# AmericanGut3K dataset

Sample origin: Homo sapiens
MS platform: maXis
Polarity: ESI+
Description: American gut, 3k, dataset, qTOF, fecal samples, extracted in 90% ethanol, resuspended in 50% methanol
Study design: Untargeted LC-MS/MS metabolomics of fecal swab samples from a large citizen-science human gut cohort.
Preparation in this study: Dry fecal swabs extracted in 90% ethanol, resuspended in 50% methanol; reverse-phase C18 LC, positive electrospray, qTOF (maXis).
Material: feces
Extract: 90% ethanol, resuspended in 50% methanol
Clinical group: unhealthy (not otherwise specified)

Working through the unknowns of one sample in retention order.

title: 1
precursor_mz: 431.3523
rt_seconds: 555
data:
  431.3521: 100  # C28H47O3+ precursor
  167.0704: 31  # C9H11O3+
  98.9845: 25
  151.0757: 7  # C9H11O2+
  207.1014: 7  # C12H15O3+
  165.0908: 5  # C10H13O2+
  193.0862: 4  # C11H13O3+
  165.0553: 4  # C9H9O3+
  221.1192: 4
  168.0732: 4
  179.0699: 3  # C10H11O3+
  177.0926: 3
  137.0610: 3
  413.3416: 3  # C28H45O2+ loss of H2O
  203.1087: 2
  189.0932: 2
  249.1501: 2
  179.1050: 2
  217.1224: 2  # C14H17O2+
  403.3564: 2  # C27H47O2+ loss of CO
  85.1023: 2  # C6H13+
  175.0762: 2  # C11H11O2+
  83.0869: 2
  81.0714: 2
  181.0856: 1  # C10H13O3+
  277.1835: 1
  95.0861: 1  # C7H11+
  414.3391: 1
Interpretation: Composition C28H47O3+; not identified further. Likely class: Prenol lipids. A better scan would help confirm this.

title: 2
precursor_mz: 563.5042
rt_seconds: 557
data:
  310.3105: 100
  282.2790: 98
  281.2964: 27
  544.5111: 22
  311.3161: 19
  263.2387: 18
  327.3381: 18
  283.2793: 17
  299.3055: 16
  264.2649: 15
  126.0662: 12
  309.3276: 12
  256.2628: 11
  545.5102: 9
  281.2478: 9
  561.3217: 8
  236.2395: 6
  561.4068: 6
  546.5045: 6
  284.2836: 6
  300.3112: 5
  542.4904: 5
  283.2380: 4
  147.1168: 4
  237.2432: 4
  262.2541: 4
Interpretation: Best ion formula, uncertain: C36H67O4+. This ion alone may not settle the call. Much of the strong signal is not assigned to this ion.

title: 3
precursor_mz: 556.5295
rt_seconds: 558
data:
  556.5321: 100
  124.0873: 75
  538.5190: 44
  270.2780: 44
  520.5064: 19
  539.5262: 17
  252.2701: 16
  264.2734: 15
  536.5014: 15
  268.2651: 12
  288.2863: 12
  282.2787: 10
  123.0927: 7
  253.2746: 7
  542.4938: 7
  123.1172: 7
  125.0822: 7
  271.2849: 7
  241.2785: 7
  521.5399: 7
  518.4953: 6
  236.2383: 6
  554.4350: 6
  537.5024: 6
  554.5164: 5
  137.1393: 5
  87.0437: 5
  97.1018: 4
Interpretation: Composition C34H70NO4+; not identified further. A better scan would help confirm this.

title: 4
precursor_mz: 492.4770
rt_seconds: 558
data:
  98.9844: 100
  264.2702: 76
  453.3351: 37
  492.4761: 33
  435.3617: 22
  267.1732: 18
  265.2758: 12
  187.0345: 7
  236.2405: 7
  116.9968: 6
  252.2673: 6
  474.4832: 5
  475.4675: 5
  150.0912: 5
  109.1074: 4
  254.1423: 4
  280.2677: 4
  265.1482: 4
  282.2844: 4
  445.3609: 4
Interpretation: Composition C32H62NO2+; not identified further. Much of the strong signal is not assigned to this ion.

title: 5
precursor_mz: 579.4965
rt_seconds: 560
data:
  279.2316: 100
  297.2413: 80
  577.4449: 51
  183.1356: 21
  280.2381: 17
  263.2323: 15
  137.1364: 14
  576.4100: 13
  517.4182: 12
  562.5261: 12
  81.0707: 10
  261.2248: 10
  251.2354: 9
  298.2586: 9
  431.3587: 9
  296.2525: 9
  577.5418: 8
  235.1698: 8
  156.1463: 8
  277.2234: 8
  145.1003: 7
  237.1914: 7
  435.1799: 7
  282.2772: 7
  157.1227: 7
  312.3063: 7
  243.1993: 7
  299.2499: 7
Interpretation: Best ion formula, uncertain: C36H67O5+. A better scan would help confirm this.

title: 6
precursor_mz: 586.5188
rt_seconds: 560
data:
  264.2692: 100  # C18H34N+
  568.5087: 85  # C38H66NO2+ loss of H2O
  569.5137: 37
  282.2815: 19
  265.2727: 16
  570.5154: 9
  550.4935: 9
  262.2533: 9  # C18H32N+
  252.2655: 7
  583.4500: 7
  263.2534: 6
  584.5023: 5
  551.4896: 4
Interpretation: Likely formula C38H67NO3 ([M+H]+, ion C38H68NO3+). A better scan would help confirm this.

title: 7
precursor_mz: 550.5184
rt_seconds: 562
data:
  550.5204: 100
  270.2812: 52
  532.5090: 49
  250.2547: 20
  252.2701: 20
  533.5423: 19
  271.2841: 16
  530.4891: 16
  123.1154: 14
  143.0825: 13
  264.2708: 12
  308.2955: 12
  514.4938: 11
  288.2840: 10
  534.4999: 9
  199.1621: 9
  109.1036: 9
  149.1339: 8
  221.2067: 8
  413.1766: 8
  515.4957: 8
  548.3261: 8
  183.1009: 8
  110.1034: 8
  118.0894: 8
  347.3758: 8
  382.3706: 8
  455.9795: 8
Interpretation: Best ion formula, uncertain: C35H68NO3+. A better scan would help confirm this.

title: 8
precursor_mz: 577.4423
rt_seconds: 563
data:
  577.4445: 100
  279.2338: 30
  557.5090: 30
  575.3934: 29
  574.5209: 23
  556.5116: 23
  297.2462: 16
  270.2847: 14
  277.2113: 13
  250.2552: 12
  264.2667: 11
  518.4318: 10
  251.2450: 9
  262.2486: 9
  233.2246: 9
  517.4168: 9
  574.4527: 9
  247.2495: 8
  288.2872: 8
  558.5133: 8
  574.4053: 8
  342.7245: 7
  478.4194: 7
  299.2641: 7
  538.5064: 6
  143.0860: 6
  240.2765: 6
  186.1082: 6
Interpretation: Best ion formula, uncertain: C33H62NaO6+. This ion alone may not settle the call.

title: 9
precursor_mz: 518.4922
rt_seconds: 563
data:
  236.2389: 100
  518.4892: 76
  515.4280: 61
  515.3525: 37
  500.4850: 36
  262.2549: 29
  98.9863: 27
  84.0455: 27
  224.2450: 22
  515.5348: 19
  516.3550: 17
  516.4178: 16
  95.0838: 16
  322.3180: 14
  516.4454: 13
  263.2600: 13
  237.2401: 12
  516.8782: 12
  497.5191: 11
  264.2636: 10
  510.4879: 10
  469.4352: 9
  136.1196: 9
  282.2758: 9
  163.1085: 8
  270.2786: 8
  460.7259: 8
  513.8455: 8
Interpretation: Small ions: 163.1085 C6H15N2O3+. Formula: undetermined. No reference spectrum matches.

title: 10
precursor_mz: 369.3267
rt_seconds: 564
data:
  369.3266: 100  # C25H41N2+ precursor
  187.1226: 39  # C12H15N2+
  186.1154: 7  # C12H14N2+•
  185.1087: 4  # C12H13N2+
  188.1264: 4
  213.1377: 4
  200.1326: 3
  354.2993: 3
  171.0920: 3  # C11H11N2+
  199.1294: 2
  172.0940: 2
  355.3064: 2
Interpretation: Best ion formula, uncertain: C25H41N2+. A better scan would help confirm this.

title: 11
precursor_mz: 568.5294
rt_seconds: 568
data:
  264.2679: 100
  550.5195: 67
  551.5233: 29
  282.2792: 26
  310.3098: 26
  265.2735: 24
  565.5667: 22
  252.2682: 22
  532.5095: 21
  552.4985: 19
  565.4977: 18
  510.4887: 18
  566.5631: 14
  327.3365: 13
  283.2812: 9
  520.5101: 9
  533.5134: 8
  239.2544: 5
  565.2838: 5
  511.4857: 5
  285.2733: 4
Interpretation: Composition C35H70NO4+; not identified further.

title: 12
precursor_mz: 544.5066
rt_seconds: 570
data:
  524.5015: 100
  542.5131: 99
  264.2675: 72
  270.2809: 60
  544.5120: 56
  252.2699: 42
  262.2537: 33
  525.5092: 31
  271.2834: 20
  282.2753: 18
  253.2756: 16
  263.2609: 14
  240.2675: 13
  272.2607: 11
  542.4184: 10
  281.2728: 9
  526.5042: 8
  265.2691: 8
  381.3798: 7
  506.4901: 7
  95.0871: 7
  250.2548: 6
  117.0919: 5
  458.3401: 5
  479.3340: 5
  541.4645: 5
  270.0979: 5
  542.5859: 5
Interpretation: Composition C36H66NO2+; not identified further. A better scan would help confirm this.

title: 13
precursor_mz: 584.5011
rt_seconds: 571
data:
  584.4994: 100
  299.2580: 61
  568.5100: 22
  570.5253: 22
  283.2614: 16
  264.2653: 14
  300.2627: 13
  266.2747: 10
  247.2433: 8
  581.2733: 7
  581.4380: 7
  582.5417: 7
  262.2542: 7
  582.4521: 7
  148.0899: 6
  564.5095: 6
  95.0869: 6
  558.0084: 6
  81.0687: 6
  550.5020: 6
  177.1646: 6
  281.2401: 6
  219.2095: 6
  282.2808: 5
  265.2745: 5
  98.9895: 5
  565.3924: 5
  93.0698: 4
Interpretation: Composition C36H67NNaO3+; not identified further. This ion alone may not settle the call.

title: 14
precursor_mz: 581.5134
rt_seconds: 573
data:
  299.2575: 100  # C18H35O3+
  300.2623: 15
  265.2549: 15
  283.2621: 15
  281.2470: 11  # C18H33O2+
  123.1166: 7  # C9H15+
  284.2622: 6
  245.2278: 6  # C18H29+
  253.2497: 5
  263.2390: 5
  141.1291: 5
  578.4402: 5
  97.1036: 4
Interpretation: Best ion formula, uncertain: C36H69O5+. A better scan would help confirm this.

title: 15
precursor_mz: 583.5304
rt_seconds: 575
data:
  283.2627: 100  # C18H35O2+
  265.2515: 50
  299.2576: 41  # C18H35O3+
  284.2686: 20
  247.2437: 17
  266.2575: 9
  135.1170: 8  # C10H15+
  547.5071: 6
  529.5007: 6  # C36H65O2+ loss of 3 H2O
  83.0857: 6  # C6H11+
  264.2659: 6
  141.1280: 6  # C9H17O+
  300.2609: 5
  139.1127: 5  # C9H15O+
  281.2434: 5
  163.1476: 5  # C12H19+
  185.1530: 4  # C11H21O2+
  248.2480: 4
  97.1015: 4  # C7H13+
  213.1840: 4
  191.1789: 4  # C14H23+
Interpretation: Likely formula C36H70O5 ([M+H]+, ion C36H71O5+). A better scan would help confirm this.
Chance of each structure for C36H70O5 [M+H]+: 18% 12-(12-hydroxyoctadecanoyloxy)octadecanoic acid, CCCCCCC(O)CCCCCCCCCCC(=O)OC(CCCCCC)CCCCCCCCCCC(=O)O; 10% 12-(7-hydroxyoctadecanoyloxy)octadecanoic acid, CCCCCCCCCCCC(O)CCCCCC(=O)OC(CCCCCC)CCCCCCCCCCC(=O)O; 72% none of these

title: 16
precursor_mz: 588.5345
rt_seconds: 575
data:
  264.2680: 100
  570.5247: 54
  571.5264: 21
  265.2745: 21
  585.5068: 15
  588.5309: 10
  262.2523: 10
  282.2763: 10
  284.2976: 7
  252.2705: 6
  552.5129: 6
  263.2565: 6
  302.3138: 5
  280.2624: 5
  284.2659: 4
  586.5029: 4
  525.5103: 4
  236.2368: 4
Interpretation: Composition C38H70NO3+; not identified further. A better scan would help confirm this.

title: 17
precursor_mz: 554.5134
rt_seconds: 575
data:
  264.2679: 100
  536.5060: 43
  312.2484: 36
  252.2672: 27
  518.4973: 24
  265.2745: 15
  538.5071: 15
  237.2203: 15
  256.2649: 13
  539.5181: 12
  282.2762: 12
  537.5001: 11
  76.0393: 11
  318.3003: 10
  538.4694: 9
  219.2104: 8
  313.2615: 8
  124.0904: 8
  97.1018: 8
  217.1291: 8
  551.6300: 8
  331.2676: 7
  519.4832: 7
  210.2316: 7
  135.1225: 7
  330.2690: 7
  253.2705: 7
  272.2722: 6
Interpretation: Composition C34H68NO4+; not identified further.

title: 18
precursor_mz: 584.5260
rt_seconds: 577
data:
  264.2686: 100  # C18H34N+
  570.5258: 89
  584.5276: 76  # C35H70NO5+ precursor
  524.5067: 69  # C33H66NO3+ loss of C2H4O2
  252.2687: 45  # C17H34N+
  283.2615: 30
  566.5092: 29
  265.2555: 24
  525.5035: 19
  567.5211: 19
  506.5022: 19
  282.2828: 16
  270.2789: 14  # C17H36NO+
  299.2643: 11
  266.2574: 9
  552.5180: 9
  115.0759: 9  # C6H11O2+
  262.2518: 9
  507.4987: 9
  582.5499: 7
  298.3123: 6
  280.2621: 6
  247.2428: 6  # C18H31+
  547.5201: 6
  566.4682: 6
  266.2827: 5
  284.2927: 5
  582.4860: 5
Interpretation: Tentatively the lipid Cer 35:1;O4 (C35H69NO5, [M+H]+).

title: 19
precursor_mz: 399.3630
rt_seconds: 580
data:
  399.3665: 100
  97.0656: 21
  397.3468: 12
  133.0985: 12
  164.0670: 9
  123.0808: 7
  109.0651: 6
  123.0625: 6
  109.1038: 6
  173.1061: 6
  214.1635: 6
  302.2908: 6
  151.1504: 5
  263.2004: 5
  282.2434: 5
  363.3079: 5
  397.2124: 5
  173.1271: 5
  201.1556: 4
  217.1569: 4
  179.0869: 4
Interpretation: Small ions: 123.0808 C8H11O+, 109.0651 C7H9O+. Formula: undetermined. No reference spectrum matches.
